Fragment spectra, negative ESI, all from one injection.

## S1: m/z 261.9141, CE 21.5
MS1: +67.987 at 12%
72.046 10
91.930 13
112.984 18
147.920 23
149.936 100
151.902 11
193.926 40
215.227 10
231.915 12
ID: Reads as inorganic or metal-containing ion. (p = 0.80). RT = 22.6 min

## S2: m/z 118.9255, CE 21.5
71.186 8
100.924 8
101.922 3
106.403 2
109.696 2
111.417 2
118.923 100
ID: Reads as inorganic or metal-containing ion. A better scan would help confirm this. (p = 0.78) The spectrum may be mixed. RT = 22.6 min

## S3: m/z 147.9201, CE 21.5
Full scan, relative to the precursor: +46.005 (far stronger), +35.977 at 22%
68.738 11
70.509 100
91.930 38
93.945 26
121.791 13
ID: Reads as inorganic or metal-containing ion. A better scan would help confirm this. (p = 0.78). RT = 22.7 min

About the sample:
Source: Solanum lycopersicum
Instrument: Thermo Q Exactive Plus Orbitrap
Study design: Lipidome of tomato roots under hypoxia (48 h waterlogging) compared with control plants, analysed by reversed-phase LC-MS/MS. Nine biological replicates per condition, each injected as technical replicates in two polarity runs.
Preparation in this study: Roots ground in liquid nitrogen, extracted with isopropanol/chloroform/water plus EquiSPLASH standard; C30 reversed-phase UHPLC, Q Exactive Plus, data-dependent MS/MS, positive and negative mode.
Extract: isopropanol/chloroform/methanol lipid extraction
Method: C30 reversed phase, negative mode
Material: roots
Strain: Moneymaker
Treatment: hypoxia (48 h waterlogging)
Title: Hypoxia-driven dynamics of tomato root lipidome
